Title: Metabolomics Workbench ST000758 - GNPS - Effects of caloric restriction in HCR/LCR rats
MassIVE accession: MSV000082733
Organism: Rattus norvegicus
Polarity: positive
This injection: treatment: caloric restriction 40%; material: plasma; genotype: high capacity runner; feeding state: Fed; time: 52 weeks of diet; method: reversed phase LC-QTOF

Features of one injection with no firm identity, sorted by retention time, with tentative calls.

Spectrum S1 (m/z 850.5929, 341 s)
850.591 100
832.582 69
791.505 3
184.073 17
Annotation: A weak lead: PC 40:6;O, C48H84NO9P, [M+H]+. Confidence 0.59.
Peak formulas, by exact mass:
184.073: C5H15NO4P+
832.582: C48H83NO8P+ loss of H2O
850.591: C48H85NO9P+ (precursor)

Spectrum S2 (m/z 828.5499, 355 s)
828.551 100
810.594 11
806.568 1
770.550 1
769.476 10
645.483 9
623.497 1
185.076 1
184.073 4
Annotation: Tentative composition C46H80NNaO8P+. Class: Glycerophospholipids. Confidence 0.87.
Peak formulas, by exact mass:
769.476: C43H71NaO8P+ loss of C3H9N
828.551: C46H80NNaO8P+ (precursor)

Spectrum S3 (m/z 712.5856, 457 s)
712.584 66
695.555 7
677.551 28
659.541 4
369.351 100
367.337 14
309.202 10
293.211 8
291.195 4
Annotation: Likely formula C45H74O5 ([M+NH4]+, ion C45H78NO5+). Confidence 0.82.
Ranked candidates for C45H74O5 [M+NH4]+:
0.26 CCCCCC(O)C=CC1C(O)CC(O)C1CC=CCC(=O)OC1CCC2(C)C(=CCC3C2CCC2(C)C(C(C)CCCC(C)C)CCC32)C1
0.74 not listed
Peak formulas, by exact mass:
291.195: C18H27O3+
293.211: C18H29O3+
367.337: C27H43+
369.351: C27H45+
659.541: C45H71O3+ loss of 2 H2O + NH3
677.551: C45H73O4+ loss of H2O + NH3
712.584: C45H78NO5+ (precursor)

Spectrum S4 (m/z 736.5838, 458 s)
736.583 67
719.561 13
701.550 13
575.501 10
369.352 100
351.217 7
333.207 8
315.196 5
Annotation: Neutral losses: NH3 to 719.561, H2O + NH3 to 701.550. Formula candidates: C42H78N3O7+ (score 0.27, explains 100%). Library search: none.

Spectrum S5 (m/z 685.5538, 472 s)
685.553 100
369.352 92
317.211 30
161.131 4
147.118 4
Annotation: Tentative composition C47H73O3+. Confidence 0.57.
Ranked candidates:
0.12 CCCCCC(O)C=CC1C(=O)C=CC1CC=CCCCC(=O)OC1CCC2(C)C(=CCC3C2CCC2(C)C(C(C)CCCC(C)C)CCC32)C1 as [M+H-H2O]+
0.05 CCCCCC=CC=C1C(=O)C=CC1CC=CCCCC(=O)OC1CCC2(C)C(=CCC3C2CCC2(C)C(C(C)CCCC(C)C)CCC32)C1 as [M+H]+ (in silico)
0.05 CCCCCC(O)C=CC1C(O)CC(=O)C1CC=CCCCC(=O)OC1CCC2(C)C(=CCC3C2CCC2(C)C(C(C)CCCC(C)C)CCC32)C1 as [M+H-2H2O]+
0.78 not listed
Peak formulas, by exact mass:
147.118: C11H15+
317.211: C20H29O3+
369.352: C27H45+
685.553: C47H73O3+ (precursor)

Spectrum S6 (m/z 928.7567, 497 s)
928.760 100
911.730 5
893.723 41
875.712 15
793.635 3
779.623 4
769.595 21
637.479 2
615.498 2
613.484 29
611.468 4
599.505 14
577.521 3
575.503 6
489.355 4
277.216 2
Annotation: Tentative composition C57H102NO8+.
Peak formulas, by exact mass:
277.216: C18H29O2+
489.355: C37H45+
575.503: C37H67O4+
577.521: C37H69O4+
599.505: C39H67O4+
611.468: C39H63O5+
613.484: C39H65O5+
615.498: C39H67O5+
769.595: C48H81O7+
875.712: C57H95O6+ loss of 2 H2O + NH3
893.723: C57H97O7+ loss of H2O + NH3
911.730: C57H99O8+ loss of NH3
928.760: C57H102NO8+ (precursor)

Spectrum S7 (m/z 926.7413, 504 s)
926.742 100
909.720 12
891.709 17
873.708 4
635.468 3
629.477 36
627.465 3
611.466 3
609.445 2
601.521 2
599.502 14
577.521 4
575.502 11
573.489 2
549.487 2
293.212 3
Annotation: Tentative composition C57H100NO8+.
Peak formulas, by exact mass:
293.212: C18H29O3+
549.487: C35H65O4+
573.489: C37H65O4+
575.502: C37H67O4+
577.521: C37H69O4+
599.502: C39H67O4+
601.521: C39H69O4+
611.466: C39H63O5+
627.465: C39H63O6+
629.477: C39H65O6+
891.709: C57H95O7+ loss of H2O + NH3
909.720: C57H97O8+ loss of NH3
926.742: C57H100NO8+ (precursor)

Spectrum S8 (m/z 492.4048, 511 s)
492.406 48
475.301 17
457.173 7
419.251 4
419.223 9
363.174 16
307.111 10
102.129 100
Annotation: Tentative composition C30H54NO4+. A better scan would help confirm this. Confidence 0.80.

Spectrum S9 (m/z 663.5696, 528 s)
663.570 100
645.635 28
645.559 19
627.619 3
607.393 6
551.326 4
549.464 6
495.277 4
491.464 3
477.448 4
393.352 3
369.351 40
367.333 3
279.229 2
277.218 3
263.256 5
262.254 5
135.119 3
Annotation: Tentative composition C45H75O3+. The call may need more than this one scan. Confidence 0.59.
Peak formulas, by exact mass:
277.218: C18H29O2+
369.351: C27H45+
393.352: C29H45+
477.448: C35H57+
491.464: C36H59+
645.559: C45H73O2+ loss of H2O
663.570: C45H75O3+ (precursor)

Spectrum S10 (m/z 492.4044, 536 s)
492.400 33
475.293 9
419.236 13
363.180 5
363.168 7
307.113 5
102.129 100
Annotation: Tentative composition C30H54NO4+. A better scan would help confirm this. Confidence 0.72.
Peak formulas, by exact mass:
102.129: C6H16N+
492.400: C30H54NO4+ (precursor)

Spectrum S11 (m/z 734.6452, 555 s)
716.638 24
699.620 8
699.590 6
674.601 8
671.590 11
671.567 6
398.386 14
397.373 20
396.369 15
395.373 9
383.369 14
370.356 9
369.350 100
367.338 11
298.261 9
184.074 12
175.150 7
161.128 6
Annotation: Neutral losses: H2O to 716.638. No formula scored well. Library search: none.

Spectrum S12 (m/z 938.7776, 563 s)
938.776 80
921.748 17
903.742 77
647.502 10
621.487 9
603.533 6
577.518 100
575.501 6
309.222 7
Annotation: Tentative composition C59H104NO7+.
Peak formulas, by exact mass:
309.222: C22H29O+
575.501: C37H67O4+
577.518: C37H69O4+
603.533: C39H71O4+
621.487: C41H65O4+
903.742: C59H99O6+ loss of H2O + NH3
938.776: C59H104NO7+ (precursor)

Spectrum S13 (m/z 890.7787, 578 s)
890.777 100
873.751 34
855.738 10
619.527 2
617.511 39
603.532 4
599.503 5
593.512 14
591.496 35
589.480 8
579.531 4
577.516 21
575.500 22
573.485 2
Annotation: Tentative composition C55H104NO7+.
Peak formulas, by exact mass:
573.485: C37H65O4+
577.516: C37H69O4+
591.496: C37H67O5+
593.512: C37H69O5+
603.532: C39H71O4+
617.511: C39H69O5+
619.527: C39H71O5+
873.751: C55H101O7+ loss of NH3
890.777: C55H104NO7+ (precursor)

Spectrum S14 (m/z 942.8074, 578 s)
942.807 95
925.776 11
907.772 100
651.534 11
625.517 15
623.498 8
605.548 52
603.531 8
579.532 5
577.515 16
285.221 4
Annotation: Tentative composition C59H108NO7+. Confidence 0.54.
Peak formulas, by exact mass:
285.221: C20H29O+
605.548: C39H73O4+
625.517: C41H69O4+
907.772: C59H103O6+ loss of H2O + NH3
942.807: C59H108NO7+ (precursor)

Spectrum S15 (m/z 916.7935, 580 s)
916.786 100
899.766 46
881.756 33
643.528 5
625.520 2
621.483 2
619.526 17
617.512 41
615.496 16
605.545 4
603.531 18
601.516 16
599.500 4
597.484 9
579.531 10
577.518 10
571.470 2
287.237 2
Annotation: No formula scored well. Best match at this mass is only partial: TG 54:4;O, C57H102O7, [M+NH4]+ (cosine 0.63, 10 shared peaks).

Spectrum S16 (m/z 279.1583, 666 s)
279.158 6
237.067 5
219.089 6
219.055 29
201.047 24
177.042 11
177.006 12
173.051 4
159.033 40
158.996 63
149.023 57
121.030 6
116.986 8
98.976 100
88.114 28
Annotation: Probably not a sample metabolite as such: calcium adduct ion, CaC10H27N2O4+. Confidence 0.73.

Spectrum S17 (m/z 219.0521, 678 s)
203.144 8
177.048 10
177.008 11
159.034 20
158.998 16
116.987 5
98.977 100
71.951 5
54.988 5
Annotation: Likely metal adduct ion. Confidence 0.60.

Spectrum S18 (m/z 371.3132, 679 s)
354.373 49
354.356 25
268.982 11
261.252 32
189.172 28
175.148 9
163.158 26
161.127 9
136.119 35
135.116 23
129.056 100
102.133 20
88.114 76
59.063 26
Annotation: Tentative composition C22H43O4+. The call may need more than this one scan.

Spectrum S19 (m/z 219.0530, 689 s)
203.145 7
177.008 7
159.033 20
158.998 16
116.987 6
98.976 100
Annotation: Likely metal adduct ion. Confidence 0.60.

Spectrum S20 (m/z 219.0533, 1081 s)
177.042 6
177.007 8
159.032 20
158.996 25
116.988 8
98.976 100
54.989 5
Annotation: Likely metal adduct ion. Confidence 0.60.
